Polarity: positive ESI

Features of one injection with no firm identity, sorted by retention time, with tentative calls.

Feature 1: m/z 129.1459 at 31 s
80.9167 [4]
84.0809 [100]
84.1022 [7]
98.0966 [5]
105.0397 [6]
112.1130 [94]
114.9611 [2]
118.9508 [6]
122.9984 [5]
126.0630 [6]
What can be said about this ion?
Unknown.

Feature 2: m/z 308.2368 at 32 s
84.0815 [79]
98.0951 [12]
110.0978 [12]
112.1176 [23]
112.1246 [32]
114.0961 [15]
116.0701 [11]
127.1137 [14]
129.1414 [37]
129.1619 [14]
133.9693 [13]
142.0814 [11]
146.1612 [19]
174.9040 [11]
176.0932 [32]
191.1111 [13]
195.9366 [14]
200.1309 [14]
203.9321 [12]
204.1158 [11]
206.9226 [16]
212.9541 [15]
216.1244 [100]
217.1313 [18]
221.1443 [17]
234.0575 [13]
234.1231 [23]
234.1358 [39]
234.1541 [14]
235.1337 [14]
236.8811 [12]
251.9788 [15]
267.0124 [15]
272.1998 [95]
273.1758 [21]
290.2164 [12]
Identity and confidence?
Fragments with one fitting formula: 127.1137 C8H15O+, 110.0978 C7H12N+, 98.0951 C6H12N+, 84.0815 C5H10N+. Often a marker: 84.0815 (lysine or pipecolate immonium); isomers are possible.

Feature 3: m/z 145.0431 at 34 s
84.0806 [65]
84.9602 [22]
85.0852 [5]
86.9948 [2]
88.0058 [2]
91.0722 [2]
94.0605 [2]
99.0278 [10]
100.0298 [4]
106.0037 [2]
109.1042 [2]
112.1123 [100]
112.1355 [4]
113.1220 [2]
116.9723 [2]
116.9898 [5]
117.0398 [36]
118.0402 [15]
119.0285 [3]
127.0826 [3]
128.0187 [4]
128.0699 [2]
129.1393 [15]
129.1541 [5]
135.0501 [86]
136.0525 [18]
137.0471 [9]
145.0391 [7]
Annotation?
No annotation.

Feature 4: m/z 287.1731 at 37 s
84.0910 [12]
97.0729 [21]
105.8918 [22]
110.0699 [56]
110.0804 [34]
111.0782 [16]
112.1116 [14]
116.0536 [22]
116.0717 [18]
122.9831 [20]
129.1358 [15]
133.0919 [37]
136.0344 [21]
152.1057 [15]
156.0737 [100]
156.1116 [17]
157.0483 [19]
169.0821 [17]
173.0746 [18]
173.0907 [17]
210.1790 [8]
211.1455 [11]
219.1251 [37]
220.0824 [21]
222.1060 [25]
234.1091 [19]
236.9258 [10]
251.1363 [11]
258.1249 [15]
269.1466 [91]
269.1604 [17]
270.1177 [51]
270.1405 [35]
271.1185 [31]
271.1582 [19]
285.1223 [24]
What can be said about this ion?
Losses from the precursor: H2O to 269.1604, C8H13NO5 to 84.0910. Fragments with one fitting formula: 116.0717 C5H10NO2+, 112.1116 C7H14N+.

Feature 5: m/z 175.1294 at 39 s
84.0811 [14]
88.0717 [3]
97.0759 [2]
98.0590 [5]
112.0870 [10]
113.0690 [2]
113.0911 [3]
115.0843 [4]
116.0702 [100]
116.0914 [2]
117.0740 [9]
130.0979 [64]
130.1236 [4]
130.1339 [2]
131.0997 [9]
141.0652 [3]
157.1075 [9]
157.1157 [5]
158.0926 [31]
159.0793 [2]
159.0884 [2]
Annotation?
Fragments with one fitting formula: 116.0702 C5H10NO2+.

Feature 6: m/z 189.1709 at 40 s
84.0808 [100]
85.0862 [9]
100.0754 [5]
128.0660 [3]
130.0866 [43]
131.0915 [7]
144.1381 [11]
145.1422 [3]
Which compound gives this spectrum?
Fragments with one fitting formula: 84.0808 C5H10N+. Often a marker: 84.0808 (lysine or pipecolate immonium); isomers are possible. Ranked ion formulas (unconfirmed): C8H21N4O+ (score 0.36, explains 61%).

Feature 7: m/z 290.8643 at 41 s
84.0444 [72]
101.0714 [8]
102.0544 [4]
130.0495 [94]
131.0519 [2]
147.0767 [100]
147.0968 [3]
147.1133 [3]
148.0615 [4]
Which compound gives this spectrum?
Reads as inorganic or metal-containing ion. A better scan would help confirm this.

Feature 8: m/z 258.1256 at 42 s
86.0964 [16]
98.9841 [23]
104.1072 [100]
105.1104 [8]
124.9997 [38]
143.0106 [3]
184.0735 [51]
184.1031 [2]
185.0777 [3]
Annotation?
Fragments with one fitting formula: 104.1072 C5H14NO+, 86.0964 C5H12N+. Often a marker: 104.1072 (choline); isomers are possible.

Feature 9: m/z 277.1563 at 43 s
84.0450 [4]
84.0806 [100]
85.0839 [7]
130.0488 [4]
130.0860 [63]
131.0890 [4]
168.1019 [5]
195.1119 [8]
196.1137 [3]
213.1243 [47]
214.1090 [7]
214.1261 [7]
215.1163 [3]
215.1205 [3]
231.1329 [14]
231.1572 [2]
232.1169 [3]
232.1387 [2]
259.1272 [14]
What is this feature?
Ranked ion formulas (unconfirmed): C15H21N2O3+ (score 0.63, explains 69%). The first would be C15H20N2O3 as [M+H]+. Under C15H21N2O3+: fragments: 213.1243 C10H17N2O3+, 195.1119 C10H15N2O2+, 168.1019 C9H14NO2+, 130.0860 C6H12NO2+, 84.0806 C5H10N+.

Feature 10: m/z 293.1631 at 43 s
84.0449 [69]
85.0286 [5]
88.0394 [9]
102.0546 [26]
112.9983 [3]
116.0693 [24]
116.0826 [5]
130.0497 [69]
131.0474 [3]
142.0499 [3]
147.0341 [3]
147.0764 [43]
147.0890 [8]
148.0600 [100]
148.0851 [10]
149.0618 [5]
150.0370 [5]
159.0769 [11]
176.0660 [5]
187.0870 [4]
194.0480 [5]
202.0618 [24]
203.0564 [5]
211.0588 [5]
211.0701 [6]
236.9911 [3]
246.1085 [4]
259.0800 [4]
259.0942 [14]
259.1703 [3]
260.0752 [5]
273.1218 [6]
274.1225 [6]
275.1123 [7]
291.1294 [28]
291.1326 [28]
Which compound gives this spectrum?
Fragments with one fitting formula: 116.0693 C5H10NO2+, 102.0546 C4H8NO2+, 88.0394 C3H6NO2+. Ranked ion formulas (unconfirmed): C14H21N4O3+ (score 0.19, explains 73%).

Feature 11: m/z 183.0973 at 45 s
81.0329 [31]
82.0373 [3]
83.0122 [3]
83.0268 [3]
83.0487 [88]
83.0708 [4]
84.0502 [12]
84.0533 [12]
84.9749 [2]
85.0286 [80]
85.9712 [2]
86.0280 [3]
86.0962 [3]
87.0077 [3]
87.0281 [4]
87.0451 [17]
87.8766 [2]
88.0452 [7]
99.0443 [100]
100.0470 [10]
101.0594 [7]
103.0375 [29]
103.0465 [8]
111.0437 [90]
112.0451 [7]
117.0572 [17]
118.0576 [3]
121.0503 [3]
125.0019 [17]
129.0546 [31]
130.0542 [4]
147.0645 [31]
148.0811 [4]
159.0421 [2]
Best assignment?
Fragments with one fitting formula: 103.0375 C4H7O3+.

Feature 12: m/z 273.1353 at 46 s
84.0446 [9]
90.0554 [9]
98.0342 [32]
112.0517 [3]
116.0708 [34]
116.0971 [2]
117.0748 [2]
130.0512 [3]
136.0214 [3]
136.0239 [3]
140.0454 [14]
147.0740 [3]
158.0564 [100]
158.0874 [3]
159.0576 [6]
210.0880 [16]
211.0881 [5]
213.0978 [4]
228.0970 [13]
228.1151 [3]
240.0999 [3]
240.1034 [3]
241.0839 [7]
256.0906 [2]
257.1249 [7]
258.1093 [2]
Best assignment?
Fragments with one fitting formula: 116.0708 C5H10NO2+, 90.0554 C3H8NO2+.

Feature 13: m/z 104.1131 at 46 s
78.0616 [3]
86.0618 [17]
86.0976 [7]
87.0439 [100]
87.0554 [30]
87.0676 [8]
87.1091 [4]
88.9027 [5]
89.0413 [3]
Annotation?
Unknown.

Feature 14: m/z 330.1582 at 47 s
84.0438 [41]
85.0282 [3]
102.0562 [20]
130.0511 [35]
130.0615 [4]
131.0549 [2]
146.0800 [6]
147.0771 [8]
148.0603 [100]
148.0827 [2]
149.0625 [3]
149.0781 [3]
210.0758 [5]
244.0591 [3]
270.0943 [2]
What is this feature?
Fragments with one fitting formula: 146.0800 C6H12NO3+, 102.0562 C4H8NO2+.

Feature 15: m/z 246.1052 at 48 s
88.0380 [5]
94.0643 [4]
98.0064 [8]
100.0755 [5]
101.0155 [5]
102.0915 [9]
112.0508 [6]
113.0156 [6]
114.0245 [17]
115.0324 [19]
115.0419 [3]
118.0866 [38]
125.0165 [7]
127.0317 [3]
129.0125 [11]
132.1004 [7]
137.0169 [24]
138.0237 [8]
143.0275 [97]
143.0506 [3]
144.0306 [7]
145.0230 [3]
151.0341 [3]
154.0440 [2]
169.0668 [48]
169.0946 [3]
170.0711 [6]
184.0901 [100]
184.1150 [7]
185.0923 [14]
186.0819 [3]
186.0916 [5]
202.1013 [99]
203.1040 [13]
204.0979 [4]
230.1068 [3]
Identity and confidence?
Fragments with one fitting formula: 118.0866 C5H12NO2+, 88.0380 C3H6NO2+.
